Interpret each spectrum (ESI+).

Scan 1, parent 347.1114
strong (>30%): 329.111 311.091 [C18H15O5+] 269.081 [C16H13O4+] 227.070 [C14H11O3+]
medium (5-30%): 287.091 [C16H15O5+] 293.080 [C18H13O4+] 251.069 [C16H11O3+] 301.109 146.060 273.074 283.097 [C17H15O4+] 265.084 241.085 206.083
Interpretation: Ion C18H19O7+, likely [M+H]+ of C18H18O7; structure open. (p = 0.96). RT = 2.9 min

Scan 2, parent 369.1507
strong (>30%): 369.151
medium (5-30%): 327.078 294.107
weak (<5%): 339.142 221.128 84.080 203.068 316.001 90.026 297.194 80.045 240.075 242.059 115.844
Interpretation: Precursor loses CH2O to 339.142. Low-mass fragments fit 84.080 C5H10N+. Formula: undetermined. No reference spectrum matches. RT = 3.2 min

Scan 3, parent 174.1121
strong (>30%): 156.102 [C8H14NO2+] 139.075 [C8H11O2+] 112.028 146.060
medium (5-30%): 128.107 [C7H14NO+] 111.080 [C7H11O+] 174.112 [precursor] 156.138 83.085 [C6H11+] 138.091 [C8H12NO+] 150.014 151.937 157.086 [C8H13O3+] 133.927
Interpretation: Ion C8H16NO3+, likely [M+H]+ of C8H15NO3; structure open. (p = 0.83). RT = 2.9 min

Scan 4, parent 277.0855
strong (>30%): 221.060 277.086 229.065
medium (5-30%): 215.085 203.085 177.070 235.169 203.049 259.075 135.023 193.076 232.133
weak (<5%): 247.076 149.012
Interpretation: Precursor loses H2O to 259.075, C2H2O3 to 203.085. Candidate ion formulas, none certain: C18H13O3+ 0.89. If C18H13O3+: peaks explained: 259.075 C18H11O2+, 229.065 C17H9O+, 221.060 C15H9O2+, 215.085 C17H11+, 203.085 C16H11+, 177.070 C14H9+. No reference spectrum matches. RT = 3.1 min

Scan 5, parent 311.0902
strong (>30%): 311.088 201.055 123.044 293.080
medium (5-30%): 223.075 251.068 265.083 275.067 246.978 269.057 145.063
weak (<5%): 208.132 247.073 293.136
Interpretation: Precursor loses H2O to 293.080. Low-mass fragments fit 123.044 C7H7O2+. Formula: undetermined. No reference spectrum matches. RT = 3.1 min

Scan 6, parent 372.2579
strong (>30%): 89.060 [C4H9O2+] 133.086 [C6H13O3+] 129.055 [C6H9O3+]
medium (5-30%): 111.044 [C6H7O2+] 147.065 [C6H11O4+] 101.060 [C5H9O2+] 177.112 [C8H17O4+] 327.201 [C14H31O8+] 71.086 [C5H11+]
weak (<5%): 57.070 [C4H9+] 130.058 70.065 334.121 280.234
Interpretation: Ion C16H38NO8+, likely [M+NH4]+ of C16H34O8; structure open. Class: Organooxygen compounds. A better scan would help confirm this. (p = 0.92). RT = 2.9 min.
Possible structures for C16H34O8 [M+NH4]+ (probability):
  0.29 CCOCCOCCOCCOCCOCCOCCOCCO
  0.71 something else

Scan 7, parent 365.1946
strong (>30%): 301.180 [C19H25O3+]
medium (5-30%): 255.174 [C18H23O+] 283.169 [C19H23O2+] 319.191 [C19H27O4+] 273.183
weak (<5%): 196.062 277.795 213.162 121.064 239.222 86.097 271.251 277.825
Interpretation: Ion C20H29O6+, likely [M+H]+ of C20H28O6; structure open. (p = 0.72). RT = 3.0 min

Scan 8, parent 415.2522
strong (>30%): 89.060 [C4H9O2+] 290.138 133.086 [C6H13O3+]
weak (<5%): 87.044 290.108 126.092 177.113 70.065 86.096 87.100 351.047
Interpretation: Tentatively Nonaethylene glycol, OCCOCCOCCOCCOCCOCCOCCOCCOCCO (C18H38O10, [M+H]+). Class: Organooxygen compounds. (p = 0.61). RT = 3.1 min.
Possible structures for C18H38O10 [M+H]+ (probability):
  0.61 Nonaethylene glycol, OCCOCCOCCOCCOCCOCCOCCOCCOCCO
  0.39 something else

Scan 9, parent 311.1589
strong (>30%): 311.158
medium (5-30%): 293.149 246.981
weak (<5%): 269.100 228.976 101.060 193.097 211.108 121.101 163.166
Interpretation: Precursor loses H2O to 293.149. Low-mass fragments fit 121.101 C9H13+, 101.060 C5H9O2+. Formula: undetermined. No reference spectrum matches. RT = 2.9 min

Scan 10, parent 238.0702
strong (>30%): 177.992 238.071 [precursor] 101.060 [C5H9O2+] 138.019 [C6H4NO3+] 55.055 [C4H7+]
medium (5-30%): 156.029 [C6H6NO4+] 163.977 83.049 [C5H7O+] 197.129 149.961 220.060 [C11H10NO4+] 194.081 [C10H12NO3+] 151.977 219.077
Interpretation: Ion formula probably C11H12NO5+. (p = 0.81). RT = 3.0 min

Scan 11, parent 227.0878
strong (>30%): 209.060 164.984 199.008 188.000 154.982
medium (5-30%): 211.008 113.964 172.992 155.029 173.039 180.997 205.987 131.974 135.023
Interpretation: Formula: undetermined. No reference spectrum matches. RT = 2.8 min

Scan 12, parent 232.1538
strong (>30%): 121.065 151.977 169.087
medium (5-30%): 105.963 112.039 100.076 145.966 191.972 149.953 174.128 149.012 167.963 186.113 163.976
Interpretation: The ion is C11H22NO4+. RT = 2.7 min

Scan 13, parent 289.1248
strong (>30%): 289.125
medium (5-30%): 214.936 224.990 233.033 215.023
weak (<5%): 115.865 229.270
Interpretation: The ion is C11H22NaO7+. This ion alone may not settle the call. RT = 2.7 min

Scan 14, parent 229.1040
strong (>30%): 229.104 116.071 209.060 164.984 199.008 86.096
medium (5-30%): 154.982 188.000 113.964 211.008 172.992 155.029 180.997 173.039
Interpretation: Low-mass fragments fit 86.096 C5H12N+. Often a marker: 86.096 (leucine or isoleucine immonium); isomers are possible. Formula: undetermined. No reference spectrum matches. RT = 2.7 min

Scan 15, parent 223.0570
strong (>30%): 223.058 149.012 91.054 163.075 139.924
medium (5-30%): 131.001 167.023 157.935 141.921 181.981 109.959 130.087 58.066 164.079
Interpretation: The ion is C9H12NaO5+. This ion alone may not settle the call. Some main peaks are unassigned, so the spectrum may be mixed. RT = 2.8 min

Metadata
Source: Ceratotherium simum
Instrument: Q Exactive
Method: LC-MS/MS, Q Exactive, DDA
Material: feces
Extract: 50% methanol
Dataset: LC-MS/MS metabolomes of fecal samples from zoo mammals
Tags: Feces
